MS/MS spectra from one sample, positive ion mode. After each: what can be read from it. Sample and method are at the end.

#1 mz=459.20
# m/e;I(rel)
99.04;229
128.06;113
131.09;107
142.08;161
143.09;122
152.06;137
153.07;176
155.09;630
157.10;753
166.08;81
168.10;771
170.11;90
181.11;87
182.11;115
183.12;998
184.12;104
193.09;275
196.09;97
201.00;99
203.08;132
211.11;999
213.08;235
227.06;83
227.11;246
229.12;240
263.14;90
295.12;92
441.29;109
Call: Tentatively C=C1C(=O)OC2CC(COC(=O)C(C)C)=C(C(C)CCCOC(C)=O)C(OC(C)=O)C12 or a related isomer (C23H32O8, [M+Na]+). A better scan would help confirm this. Estimated probability 0.59. Retention time: 196 s.
Possible structures for C23H32O8 [M+Na]+ (probability): 28% C=C1C(=O)OC2CC(COC(=O)C(C)C)=C(C(C)CCCOC(C)=O)C(OC(C)=O)C12; 72% other

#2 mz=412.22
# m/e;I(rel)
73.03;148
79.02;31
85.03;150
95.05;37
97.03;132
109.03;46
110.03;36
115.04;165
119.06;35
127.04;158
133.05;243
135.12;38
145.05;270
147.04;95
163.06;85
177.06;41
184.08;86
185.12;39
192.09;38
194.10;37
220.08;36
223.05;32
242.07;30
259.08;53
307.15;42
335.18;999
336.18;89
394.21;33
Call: Tentatively 3-Hexenylvicianoside, CCC=CCCOC1OC(COC2OCC(O)C(O)C2O)C(O)C(O)C1O or a related isomer (C17H30O10, [M+NH4]+). Estimated probability 0.54. Retention time: 130 s.
Possible structures for C17H30O10 [M+NH4]+ (probability): 54% 3-Hexenylvicianoside, CCC=CCCOC1OC(COC2OCC(O)C(O)C2O)C(O)C(O)C1O; 9% CCC=CCCOC1OC(COC2OC(CO)C(O)C2O)C(O)C(O)C1O; 8% CCC=CCCOC1OC(CO)C(O)C(O)C1OC1OCC(O)C(O)C1O; 29% other

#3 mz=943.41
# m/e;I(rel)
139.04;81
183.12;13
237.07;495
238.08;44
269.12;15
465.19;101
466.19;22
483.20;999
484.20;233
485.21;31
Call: Ion formula probably C50H64NaO16+. Estimated probability 0.54. Retention time: 189 s.

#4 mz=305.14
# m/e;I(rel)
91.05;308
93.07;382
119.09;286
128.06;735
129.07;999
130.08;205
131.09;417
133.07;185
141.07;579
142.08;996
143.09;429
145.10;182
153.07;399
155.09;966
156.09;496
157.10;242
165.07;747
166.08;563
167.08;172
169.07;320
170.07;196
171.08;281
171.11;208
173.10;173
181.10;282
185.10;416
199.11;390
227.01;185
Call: Ion formula probably C17H21O5+. Estimated probability 0.86. Retention time: 168 s.
Possible structures for C17H20O5 [M+H]+ (probability): 15% C=C1C(=O)OC2C1CCC1(C(C)OC(C)=O)C=CC(=O)C21C; 10% Bigelovin, C=C1C(=O)OC2CC(C)C3C=CC(=O)C3(C)C(OC(C)=O)C12; 75% other

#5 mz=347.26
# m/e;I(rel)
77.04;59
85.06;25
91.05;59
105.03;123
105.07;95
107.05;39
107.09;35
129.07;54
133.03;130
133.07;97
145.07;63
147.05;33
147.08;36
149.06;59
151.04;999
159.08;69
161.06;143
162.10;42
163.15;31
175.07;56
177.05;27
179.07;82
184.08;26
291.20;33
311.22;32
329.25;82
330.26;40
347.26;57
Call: Tentatively Ginkgolic acid, CCCCCCC=CCCCCCCCc1cccc(O)c1C(=O)O or a related isomer (C22H34O3, [M+H]+). Class: Benzene and substituted derivatives. Estimated probability 0.59. Retention time: 263 s.
Possible structures for C22H34O3 [M+H]+ (probability): 59% Ginkgolic acid, CCCCCCC=CCCCCCCCc1cccc(O)c1C(=O)O; 41% other

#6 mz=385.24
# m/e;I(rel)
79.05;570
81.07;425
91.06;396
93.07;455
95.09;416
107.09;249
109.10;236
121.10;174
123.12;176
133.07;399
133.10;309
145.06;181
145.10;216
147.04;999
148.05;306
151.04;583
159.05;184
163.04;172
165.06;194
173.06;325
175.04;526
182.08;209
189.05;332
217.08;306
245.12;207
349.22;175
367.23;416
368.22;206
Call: Ion formula probably C24H33O4+. Estimated probability 0.53. Retention time: 271 s.

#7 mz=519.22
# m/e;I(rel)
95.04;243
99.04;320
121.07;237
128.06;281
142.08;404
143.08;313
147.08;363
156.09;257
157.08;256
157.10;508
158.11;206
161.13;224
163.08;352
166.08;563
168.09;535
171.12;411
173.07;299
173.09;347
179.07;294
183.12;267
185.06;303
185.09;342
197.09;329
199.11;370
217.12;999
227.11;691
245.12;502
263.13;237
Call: Ion formula probably C27H35O10+. Estimated probability 0.79. Retention time: 185 s.

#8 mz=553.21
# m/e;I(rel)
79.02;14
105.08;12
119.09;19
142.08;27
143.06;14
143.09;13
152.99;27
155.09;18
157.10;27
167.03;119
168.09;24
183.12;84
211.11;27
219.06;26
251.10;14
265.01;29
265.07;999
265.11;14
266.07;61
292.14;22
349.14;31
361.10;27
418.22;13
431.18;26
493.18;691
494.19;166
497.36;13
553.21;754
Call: Ion formula probably C28H34NaO10+. This ion alone may not settle the call. Estimated probability 0.59. Retention time: 217 s.

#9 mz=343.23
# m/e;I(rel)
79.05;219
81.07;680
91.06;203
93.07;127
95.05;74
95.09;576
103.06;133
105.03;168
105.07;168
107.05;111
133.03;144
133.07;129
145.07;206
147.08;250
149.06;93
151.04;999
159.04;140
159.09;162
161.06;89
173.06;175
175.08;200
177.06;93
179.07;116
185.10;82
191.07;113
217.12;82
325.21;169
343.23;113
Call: Likely C=CCC=CCC=CCCCCCCCc1cccc(O)c1C(=O)O or a close isomer (C22H30O3, [M+H]+). Estimated probability 0.86. Retention time: 277 s.
Possible structures for C22H30O3 [M+H]+ (probability): 86% C=CCC=CCC=CCCCCCCCc1cccc(O)c1C(=O)O; 14% other

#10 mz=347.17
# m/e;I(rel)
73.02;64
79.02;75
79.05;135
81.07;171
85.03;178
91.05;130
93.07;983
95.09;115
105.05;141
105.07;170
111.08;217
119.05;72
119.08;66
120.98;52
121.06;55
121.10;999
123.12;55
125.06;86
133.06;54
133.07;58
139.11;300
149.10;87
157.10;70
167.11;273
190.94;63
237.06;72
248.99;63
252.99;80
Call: C16H27O8+; most likely C16H26O8 as [M+H]+. No structure assigned. Estimated probability 0.83. Retention time: 134 s.

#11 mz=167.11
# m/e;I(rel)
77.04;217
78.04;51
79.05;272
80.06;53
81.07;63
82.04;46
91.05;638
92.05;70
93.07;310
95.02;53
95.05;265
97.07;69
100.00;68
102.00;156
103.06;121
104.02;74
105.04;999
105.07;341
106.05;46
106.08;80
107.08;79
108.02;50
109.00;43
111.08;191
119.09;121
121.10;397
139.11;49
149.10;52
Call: Ion formula C10H15O2+; adduct and structure open. Estimated probability 1.00. Retention time: 134 s.
Possible structures for C10H14O2 [M+H]+ (probability): 9% Mintlactone, CC1=C2CCC(C)CC2OC1=O; 5% Rotundifolone, CC(C)=C1CCC2(C)OC2C1=O; 86% other

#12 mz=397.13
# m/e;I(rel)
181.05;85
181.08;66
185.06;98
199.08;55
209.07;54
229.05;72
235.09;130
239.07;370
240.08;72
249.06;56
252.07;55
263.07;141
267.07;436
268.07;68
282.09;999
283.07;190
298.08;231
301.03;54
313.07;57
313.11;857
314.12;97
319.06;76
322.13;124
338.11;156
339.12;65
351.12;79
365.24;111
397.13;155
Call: Tentatively Podophyllotoxin, COc1cc(C2c3cc4c(cc3C(O)C3COC(=O)C23)OCO4)cc(OC)c1OC (C22H22O8, [M+H-H2O]+). Class: Lignan lactones. Estimated probability 0.66. Retention time: 150 s.
Possible structures for C22H22O8 [M+H-H2O]+ (probability): 66% Podophyllotoxin, COc1cc(C2c3cc4c(cc3C(O)C3COC(=O)C23)OCO4)cc(OC)c1OC; 8% Beta-Peltatin, COc1cc(C2c3cc4c(c(O)c3CC3COC(=O)C32)OCO4)cc(OC)c1OC; 4% COc1cc(C2c3cc4c(cc3C(O)C3C(=O)OCC23)OCO4)cc(OC)c1OC; 3% COc1cc(C2c3cc4c(cc3C(O)C3CC(=O)OC23)OCO4)cc(OC)c1OC; 3% COc1cc(C2c3cc4c(cc3C(OC)C3COC(=O)C23)OCO4)cc(OC)c1O; 16% other

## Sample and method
Acquired on: Maxis II HD Bruker q-TOF
Preparation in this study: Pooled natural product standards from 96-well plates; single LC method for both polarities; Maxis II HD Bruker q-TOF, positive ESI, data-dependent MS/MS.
Run type: standard
Study: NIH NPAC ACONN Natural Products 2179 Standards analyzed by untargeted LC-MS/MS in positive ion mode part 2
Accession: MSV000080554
